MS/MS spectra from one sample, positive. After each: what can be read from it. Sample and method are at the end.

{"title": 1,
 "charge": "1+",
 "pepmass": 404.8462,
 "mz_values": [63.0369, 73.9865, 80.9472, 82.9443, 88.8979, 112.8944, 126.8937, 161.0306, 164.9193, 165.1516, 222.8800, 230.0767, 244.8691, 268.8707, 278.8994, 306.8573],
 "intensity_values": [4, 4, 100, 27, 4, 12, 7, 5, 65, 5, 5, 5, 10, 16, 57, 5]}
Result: Likely inorganic or metal-containing ion. It comes off at 0.6 min.

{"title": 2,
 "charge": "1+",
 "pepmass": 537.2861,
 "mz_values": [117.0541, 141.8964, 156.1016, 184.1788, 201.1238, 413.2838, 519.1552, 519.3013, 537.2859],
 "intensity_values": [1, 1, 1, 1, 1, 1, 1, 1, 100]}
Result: Ion formula C23H46NaO12+; adduct and structure open. Another ion of the same compound would help confirm this. It comes off at 5.0 min.

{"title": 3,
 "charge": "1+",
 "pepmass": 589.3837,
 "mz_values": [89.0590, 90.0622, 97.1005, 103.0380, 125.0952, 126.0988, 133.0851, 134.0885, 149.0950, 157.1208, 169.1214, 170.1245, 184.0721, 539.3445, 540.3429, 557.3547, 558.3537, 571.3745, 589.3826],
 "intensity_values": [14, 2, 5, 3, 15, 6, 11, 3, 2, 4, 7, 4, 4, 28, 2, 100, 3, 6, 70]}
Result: Formula candidates: C33H53N2O7+, score 0.83. If C33H53N2O7+: main product ions: 557.3547 C32H49N2O6+, 539.3445 C32H47N2O5+, 125.0952 C8H13O+. Neutral losses: CH4O to 557.3547. It comes off at 7.0 min.

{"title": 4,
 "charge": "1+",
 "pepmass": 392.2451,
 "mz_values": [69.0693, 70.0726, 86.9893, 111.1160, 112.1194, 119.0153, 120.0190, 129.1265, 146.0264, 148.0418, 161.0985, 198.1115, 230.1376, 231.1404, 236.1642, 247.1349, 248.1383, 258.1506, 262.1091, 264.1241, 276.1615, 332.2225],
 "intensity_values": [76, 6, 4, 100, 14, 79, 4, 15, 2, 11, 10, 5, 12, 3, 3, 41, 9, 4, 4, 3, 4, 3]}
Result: Fragments: 247.1349 C12H23O3S+, 119.0153 C4H7O2S+, 111.1160 C8H15+, 69.0693 C5H9+. Best ion formula, uncertain: C19H38NO5S+. It comes off at 7.1 min.

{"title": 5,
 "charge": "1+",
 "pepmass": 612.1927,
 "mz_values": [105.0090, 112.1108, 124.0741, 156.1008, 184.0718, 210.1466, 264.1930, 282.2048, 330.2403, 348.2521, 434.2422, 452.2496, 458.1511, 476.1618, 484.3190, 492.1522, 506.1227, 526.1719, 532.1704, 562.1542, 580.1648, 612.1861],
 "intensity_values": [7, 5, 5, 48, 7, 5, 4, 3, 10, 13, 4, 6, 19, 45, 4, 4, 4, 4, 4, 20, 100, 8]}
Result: Neutral losses: CH4O to 580.1648. Fragments with one fitting formula: 156.1008 C8H14NO2+. It comes off at 7.4 min.

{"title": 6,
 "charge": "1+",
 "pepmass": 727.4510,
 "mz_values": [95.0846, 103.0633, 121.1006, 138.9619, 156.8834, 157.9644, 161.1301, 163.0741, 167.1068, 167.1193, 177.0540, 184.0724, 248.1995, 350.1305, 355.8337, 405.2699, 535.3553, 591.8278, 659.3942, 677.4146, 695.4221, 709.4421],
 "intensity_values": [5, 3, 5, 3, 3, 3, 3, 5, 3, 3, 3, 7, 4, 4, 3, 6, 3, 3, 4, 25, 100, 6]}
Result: Neutral losses: CH4O to 695.4221. Fragments with one fitting formula: 121.1006 C9H13+. It comes off at 8.5 min.

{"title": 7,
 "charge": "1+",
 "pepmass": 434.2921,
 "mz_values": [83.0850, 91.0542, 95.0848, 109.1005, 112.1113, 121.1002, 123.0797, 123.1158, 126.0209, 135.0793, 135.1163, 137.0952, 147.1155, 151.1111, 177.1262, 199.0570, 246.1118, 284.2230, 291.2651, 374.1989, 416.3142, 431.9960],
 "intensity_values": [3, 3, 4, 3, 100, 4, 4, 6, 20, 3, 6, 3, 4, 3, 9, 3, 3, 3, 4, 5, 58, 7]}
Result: Fragments with one fitting formula: 135.1163 C10H15+, 123.1158 C9H15+, 112.1113 C7H14N+. It comes off at 8.5 min.

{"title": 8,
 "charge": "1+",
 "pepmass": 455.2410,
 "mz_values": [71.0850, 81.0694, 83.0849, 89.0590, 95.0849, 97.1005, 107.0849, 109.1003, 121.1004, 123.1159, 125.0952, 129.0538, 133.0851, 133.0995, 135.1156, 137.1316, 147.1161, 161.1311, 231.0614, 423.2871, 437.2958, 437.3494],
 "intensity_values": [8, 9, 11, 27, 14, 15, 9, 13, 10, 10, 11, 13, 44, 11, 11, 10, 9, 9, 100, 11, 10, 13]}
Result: Best ion formula, uncertain: C27H35O6+. A better scan would help confirm this. It comes off at 10.4 min.

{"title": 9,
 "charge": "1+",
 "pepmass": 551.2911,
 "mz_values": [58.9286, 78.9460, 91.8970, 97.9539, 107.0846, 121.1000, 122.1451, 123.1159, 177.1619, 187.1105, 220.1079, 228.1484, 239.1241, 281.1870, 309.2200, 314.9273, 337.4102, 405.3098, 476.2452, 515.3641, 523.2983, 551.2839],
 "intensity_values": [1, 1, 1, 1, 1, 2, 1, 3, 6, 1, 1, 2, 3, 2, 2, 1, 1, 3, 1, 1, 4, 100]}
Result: Fragments with one fitting formula: 123.1159 C9H15+, 121.1000 C9H13+, 107.0846 C8H11+. It comes off at 11.4 min.

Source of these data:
Source given for the study: environmental samples
Instrument: LTQ Orbitrap Elite
Sample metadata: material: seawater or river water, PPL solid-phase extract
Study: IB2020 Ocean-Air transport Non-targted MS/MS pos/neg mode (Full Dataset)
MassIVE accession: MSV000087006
